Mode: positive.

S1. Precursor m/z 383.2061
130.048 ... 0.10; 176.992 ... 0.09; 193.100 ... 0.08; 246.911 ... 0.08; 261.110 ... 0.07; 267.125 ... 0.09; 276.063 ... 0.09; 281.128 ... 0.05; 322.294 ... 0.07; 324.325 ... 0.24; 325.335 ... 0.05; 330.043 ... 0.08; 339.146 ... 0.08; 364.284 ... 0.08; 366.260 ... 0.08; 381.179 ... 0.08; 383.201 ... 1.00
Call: Best ion formula, uncertain: C18H32NaO7+. This ion alone may not settle the call. Eluted at 6.3 min.

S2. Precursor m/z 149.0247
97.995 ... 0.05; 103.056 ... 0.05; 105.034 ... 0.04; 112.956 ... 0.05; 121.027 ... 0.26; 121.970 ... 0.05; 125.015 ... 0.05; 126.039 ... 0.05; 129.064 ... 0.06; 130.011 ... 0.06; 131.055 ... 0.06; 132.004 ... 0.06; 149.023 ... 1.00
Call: Precursor loses CO2 to 105.034. The ion is C8H5O3+. A better scan would help confirm this. Eluted at 4.2 min.

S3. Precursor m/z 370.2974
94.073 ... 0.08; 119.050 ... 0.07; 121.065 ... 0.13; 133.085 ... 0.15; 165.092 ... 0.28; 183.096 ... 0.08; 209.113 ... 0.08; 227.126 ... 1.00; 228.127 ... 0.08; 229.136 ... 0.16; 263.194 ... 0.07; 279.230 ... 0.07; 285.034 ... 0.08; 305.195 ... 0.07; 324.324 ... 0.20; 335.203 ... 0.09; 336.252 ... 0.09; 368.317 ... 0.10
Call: Best ion formula, uncertain: C21H40NO4+. (p = 0.58). Eluted at 6.4 min.

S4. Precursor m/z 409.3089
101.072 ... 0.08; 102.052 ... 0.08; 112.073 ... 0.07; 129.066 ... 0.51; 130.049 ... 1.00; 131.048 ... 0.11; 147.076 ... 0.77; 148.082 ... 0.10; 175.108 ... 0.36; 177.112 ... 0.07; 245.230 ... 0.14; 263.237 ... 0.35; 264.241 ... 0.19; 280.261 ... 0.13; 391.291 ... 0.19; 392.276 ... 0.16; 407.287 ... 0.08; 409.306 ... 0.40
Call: C23H41N2O4+; most likely C23H40N2O4 as [M+H]+. No structure assigned. (p = 0.72). Eluted at 6.0 min.

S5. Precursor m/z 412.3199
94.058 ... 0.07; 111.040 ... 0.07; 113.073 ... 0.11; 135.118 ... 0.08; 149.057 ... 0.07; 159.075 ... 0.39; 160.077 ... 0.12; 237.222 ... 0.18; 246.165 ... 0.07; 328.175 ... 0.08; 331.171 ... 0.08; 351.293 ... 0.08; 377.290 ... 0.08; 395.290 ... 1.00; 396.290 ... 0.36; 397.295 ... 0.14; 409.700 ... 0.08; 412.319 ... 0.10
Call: Precursor loses NH3 to 395.290. Best ion formula, uncertain: C22H42N3O4+. A better scan would help confirm this. (p = 0.78). Eluted at 5.7 min.

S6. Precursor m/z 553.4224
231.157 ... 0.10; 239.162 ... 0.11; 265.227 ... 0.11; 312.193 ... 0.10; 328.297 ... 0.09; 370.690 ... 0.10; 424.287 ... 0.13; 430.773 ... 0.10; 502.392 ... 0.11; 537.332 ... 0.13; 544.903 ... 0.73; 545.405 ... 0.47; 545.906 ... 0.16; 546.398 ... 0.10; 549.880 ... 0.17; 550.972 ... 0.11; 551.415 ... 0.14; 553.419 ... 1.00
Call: Best ion formula, uncertain: C36H57O4+. This ion alone may not settle the call. Some main peaks are unassigned, so the spectrum may be mixed. Eluted at 5.9 min.

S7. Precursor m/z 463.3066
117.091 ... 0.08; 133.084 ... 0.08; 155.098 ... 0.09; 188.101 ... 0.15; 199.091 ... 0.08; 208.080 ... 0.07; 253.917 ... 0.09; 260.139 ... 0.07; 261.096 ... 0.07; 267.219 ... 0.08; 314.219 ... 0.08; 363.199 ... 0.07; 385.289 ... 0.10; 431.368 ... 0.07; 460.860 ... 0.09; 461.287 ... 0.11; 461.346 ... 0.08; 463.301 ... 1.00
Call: The ion is C25H44NaO6+. This ion alone may not settle the call. Eluted at 6.4 min.

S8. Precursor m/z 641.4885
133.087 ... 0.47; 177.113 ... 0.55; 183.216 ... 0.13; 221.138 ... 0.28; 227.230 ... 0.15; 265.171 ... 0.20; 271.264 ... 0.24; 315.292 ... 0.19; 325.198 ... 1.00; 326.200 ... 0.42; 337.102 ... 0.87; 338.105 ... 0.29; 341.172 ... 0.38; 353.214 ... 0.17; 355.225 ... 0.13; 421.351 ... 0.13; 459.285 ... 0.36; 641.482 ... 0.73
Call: C33H69O11+; most likely C33H68O11 as [M+H]+. No structure assigned. Eluted at 6.7 min.

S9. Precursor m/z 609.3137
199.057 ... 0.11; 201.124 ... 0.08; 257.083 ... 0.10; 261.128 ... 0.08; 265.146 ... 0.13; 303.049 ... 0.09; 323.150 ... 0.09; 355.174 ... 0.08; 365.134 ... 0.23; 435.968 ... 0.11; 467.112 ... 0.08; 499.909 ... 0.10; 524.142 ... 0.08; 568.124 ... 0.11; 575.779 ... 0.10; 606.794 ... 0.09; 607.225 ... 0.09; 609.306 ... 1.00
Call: Best ion formula, uncertain: C26H50NaO14+. This ion alone may not settle the call. Eluted at 2.8 min.

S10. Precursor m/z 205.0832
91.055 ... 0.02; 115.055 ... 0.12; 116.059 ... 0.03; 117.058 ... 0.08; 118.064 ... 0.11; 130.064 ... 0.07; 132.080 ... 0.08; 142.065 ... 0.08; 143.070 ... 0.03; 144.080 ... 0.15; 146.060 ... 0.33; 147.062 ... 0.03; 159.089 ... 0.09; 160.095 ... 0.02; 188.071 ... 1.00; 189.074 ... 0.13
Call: Best ion formula, uncertain: C10H14NaO3+. This ion alone may not settle the call. Some main peaks are unassigned, so the spectrum may be mixed. Eluted at 1.3 min.

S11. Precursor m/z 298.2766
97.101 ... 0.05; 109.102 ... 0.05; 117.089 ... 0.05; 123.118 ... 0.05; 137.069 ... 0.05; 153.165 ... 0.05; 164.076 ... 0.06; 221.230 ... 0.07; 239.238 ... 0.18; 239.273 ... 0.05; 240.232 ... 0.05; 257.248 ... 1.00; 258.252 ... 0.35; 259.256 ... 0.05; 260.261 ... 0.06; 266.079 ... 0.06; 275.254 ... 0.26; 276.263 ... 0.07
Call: Best ion formula, uncertain: C18H36NO2+. A better scan would help confirm this. (p = 0.79). Eluted at 7.6 min.

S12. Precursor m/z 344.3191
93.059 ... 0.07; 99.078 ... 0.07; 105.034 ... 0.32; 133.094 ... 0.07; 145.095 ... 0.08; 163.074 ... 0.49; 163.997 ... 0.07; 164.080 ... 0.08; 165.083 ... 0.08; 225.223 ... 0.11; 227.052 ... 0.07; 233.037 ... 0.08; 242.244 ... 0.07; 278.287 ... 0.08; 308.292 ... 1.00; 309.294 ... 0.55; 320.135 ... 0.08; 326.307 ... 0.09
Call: Best ion formula, uncertain: C20H42NO3+. Eluted at 5.2 min.

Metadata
Source: Homo sapiens
Instrument: maXis
Study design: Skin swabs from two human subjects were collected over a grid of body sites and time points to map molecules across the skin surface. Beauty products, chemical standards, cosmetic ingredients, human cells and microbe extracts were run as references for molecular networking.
Material: skin swab
Data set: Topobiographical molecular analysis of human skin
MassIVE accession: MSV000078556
